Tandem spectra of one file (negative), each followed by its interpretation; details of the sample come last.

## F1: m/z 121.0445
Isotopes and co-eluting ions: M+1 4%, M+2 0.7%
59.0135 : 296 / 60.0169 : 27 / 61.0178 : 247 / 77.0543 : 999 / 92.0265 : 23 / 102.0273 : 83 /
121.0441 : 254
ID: Losses from the precursor: CO2 to 77.0543. Eluted at 5.6 min. CE 35.

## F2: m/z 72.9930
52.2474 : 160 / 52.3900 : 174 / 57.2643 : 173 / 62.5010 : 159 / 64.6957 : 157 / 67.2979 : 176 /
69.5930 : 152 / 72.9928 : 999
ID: The ion is C2HO3-. This scan alone may not settle the call. The spectrum may be mixed. Eluted at 5.3 min. CE 35.

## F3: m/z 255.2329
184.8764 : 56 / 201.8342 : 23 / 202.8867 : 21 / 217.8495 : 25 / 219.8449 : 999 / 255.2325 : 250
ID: Tentative composition C16H31O2-. This scan alone may not settle the call. Some main peaks are unassigned, so the spectrum may be mixed. The spectrum may be mixed. Eluted at 5.3 min. CE 35.

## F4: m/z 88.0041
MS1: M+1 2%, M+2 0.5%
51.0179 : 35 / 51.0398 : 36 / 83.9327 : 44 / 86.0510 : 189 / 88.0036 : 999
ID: The ion is C2H2NO3-. Eluted at 5.5 min. CE 35.

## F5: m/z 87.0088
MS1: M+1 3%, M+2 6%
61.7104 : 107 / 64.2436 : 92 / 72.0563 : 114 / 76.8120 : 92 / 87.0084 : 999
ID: The ion is C3H3O3-. This scan alone may not settle the call. Eluted at 5.5 min. CE 35.

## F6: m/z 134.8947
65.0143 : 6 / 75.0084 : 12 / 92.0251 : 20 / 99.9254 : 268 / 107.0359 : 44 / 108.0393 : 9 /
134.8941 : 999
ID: No confident match or formula. Eluted at 5.6 min. CE 35.

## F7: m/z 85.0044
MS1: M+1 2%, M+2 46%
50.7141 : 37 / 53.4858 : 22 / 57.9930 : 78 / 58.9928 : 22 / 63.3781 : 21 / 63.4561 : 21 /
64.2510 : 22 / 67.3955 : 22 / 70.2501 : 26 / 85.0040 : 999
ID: C2HN2O2-; most likely C2H2N2O2 as [M-H]-. No structure assigned. Eluted at 5.7 min. CE 35.

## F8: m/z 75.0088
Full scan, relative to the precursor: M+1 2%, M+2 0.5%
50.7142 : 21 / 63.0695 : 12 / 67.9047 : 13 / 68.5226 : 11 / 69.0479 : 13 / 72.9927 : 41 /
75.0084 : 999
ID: C2H3O3-; most likely C2H4O3 as [M-H]-. No structure assigned. Eluted at 5.6 min. CE 35.

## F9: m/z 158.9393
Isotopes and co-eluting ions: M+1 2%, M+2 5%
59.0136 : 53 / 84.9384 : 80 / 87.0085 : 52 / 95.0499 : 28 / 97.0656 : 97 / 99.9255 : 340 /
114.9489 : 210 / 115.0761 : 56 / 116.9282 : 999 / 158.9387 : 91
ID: Reads as inorganic or metal-containing ion. Eluted at 5.6 min. CE 35.

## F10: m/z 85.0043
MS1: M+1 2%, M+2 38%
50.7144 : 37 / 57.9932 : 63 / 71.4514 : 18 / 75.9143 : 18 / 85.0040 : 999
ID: C2HN2O2-; most likely C2H2N2O2 as [M-H]-. No structure assigned. Eluted at 5.3 min. CE 35.

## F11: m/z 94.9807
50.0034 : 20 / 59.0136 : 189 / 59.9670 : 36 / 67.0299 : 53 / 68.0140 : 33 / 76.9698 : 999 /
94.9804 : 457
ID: Reads as inorganic or metal-containing ion. The spectrum may be mixed. Eluted at 5.5 min. CE 35.

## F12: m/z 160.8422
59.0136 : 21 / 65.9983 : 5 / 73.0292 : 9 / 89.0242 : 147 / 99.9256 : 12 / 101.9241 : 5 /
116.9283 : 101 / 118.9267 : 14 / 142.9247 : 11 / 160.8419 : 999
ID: Unknown. Eluted at 5.4 min. CE 35.

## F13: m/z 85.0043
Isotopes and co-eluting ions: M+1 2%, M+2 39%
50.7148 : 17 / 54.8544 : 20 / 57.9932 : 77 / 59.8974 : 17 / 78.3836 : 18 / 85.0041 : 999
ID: C2HN2O2-; most likely C2H2N2O2 as [M-H]-. No structure assigned. This scan alone may not settle the call. Eluted at 5.4 min. CE 35.
Peaks:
- m/z 85.0041 precursor
- m/z 57.9932 CNO2-
Chance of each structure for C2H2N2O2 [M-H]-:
- 1-cyano-N-hydroxyformamide, N#CC(=O)NO: 0.04
- 1,2,4-oxadiazol-3-one, O=c1nco[nH]1: 0.03
- 1,2,5-oxadiazol-3-one, Oc1cnon1 (in silico): 0.03
- something else: 0.90

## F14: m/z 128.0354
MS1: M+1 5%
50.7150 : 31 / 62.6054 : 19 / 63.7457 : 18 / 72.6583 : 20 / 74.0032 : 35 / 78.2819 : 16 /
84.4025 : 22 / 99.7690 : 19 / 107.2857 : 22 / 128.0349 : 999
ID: The ion is C5H6NO3-. This scan alone may not settle the call. Eluted at 5.4 min. CE 35.

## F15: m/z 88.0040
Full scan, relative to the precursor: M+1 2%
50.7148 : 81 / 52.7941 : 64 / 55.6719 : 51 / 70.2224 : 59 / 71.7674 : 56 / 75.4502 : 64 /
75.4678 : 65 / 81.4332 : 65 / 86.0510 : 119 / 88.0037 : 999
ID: The ion is C2H2NO3-. This scan alone may not settle the call. Eluted at 5.5 min. CE 35.

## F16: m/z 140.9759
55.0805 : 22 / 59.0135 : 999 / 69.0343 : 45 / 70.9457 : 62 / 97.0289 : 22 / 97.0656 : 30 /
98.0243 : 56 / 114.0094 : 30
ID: Not annotated. The spectrum may be mixed. Eluted at 5.6 min. CE 35.

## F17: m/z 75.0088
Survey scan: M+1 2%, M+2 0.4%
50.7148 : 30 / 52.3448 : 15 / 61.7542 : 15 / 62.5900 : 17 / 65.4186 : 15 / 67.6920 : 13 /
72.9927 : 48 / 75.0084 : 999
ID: The ion is C2H3O3-. This scan alone may not settle the call. Eluted at 5.5 min. CE 35.

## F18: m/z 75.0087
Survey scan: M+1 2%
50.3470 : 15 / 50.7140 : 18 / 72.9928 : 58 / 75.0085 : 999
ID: The ion is C2H3O3-. This scan alone may not settle the call. Eluted at 5.3 min. CE 35.

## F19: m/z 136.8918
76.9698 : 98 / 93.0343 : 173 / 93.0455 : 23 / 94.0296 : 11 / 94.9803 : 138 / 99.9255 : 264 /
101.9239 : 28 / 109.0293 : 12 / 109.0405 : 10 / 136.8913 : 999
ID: Unknown. Eluted at 5.6 min. CE 35.

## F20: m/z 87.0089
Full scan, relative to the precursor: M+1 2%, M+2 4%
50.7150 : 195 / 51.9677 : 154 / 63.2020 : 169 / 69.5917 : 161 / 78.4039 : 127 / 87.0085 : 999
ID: The ion is C3H3O3-. This scan alone may not settle the call. Eluted at 5.3 min. CE 35.

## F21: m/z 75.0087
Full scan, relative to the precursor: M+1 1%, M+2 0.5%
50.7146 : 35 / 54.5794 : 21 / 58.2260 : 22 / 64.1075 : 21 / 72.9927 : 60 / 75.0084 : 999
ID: The ion is C2H3O3-. This scan alone may not settle the call. Eluted at 5.3 min. CE 35.

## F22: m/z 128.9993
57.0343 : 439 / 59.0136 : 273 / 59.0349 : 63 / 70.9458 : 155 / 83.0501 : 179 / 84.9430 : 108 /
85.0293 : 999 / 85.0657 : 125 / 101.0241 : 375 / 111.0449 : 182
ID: By mass alone: 57.0343 C3H5O-. The spectrum may be mixed. Eluted at 5.5 min. CE 35.

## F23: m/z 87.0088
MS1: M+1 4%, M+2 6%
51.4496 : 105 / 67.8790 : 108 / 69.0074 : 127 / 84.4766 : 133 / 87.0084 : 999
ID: The ion is C3H3O3-. This scan alone may not settle the call. Eluted at 5.5 min. CE 35.

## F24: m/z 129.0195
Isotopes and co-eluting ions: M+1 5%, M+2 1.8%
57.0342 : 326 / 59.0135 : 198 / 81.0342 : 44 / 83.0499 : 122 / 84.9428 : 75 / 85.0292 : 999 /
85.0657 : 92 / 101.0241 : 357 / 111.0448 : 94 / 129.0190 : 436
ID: [M-H]- of C5H6O4; best candidate, uncertain: Acetylpyruvic acid, CC(=O)CC(=O)C(=O)O. Eluted at 5.6 min. CE 35.
Peaks:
- m/z 129.0190 precursor
- m/z 101.0241 C4H5O3-
- m/z 85.0292 C4H5O2-
- m/z 59.0135 C2H3O2-
- m/z 57.0342 C3H5O-
Chance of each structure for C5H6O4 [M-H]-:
- Acetylpyruvic acid, CC(=O)CC(=O)C(=O)O: 0.52
- 2,5-dioxopentanoic acid, O=CCCC(=O)C(=O)O: 0.06
- 2-methyl-3,4-dioxobutanoic acid, CC(C(=O)O)C(=O)C=O: 0.04
- something else: 0.38

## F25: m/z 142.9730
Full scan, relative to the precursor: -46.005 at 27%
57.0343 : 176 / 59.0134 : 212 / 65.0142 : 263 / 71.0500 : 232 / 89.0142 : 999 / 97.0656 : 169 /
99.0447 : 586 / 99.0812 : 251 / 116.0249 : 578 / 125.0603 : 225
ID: By mass alone: 59.0134 C2H3O2-. Eluted at 5.6 min. CE 35.

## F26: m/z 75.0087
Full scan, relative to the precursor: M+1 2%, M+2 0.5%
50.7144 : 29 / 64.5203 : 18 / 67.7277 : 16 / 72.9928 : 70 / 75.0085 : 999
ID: The ion is C2H3O3-. This scan alone may not settle the call. Eluted at 5.4 min. CE 35.

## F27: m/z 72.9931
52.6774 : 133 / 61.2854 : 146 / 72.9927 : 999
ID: The ion is C2HO3-. This scan alone may not settle the call. The spectrum may be mixed. Eluted at 5.6 min. CE 35.

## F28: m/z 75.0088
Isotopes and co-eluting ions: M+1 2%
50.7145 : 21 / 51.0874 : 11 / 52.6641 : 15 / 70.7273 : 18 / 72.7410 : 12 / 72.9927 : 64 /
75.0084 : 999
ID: The ion is C2H3O3-. This scan alone may not settle the call. Eluted at 5.5 min. CE 35.

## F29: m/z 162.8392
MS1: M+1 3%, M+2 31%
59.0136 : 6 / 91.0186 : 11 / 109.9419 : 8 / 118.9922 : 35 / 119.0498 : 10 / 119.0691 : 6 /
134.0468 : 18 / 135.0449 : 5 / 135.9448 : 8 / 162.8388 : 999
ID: Not annotated. Eluted at 5.5 min. CE 35.

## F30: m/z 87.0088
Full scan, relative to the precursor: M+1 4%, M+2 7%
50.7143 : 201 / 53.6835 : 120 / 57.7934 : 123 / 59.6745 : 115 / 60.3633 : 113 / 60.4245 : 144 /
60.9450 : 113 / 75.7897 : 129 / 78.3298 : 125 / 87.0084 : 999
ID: The ion is C3H3O3-. This scan alone may not settle the call. Some main peaks are unassigned, so the spectrum may be mixed. Eluted at 5.6 min. CE 35.

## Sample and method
Sample origin: Homo sapiens
Acquired on: Thermo Orbitrap Fusion Lumos Tribrid
Study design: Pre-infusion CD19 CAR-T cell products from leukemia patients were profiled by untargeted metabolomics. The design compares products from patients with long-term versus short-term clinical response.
Run details: method: HILIC negative mode; material: pre-infusion CD19 CAR-T cells; clinical group: leukemia; outcome: Long term responders; sample source: CAR-T cells
Project: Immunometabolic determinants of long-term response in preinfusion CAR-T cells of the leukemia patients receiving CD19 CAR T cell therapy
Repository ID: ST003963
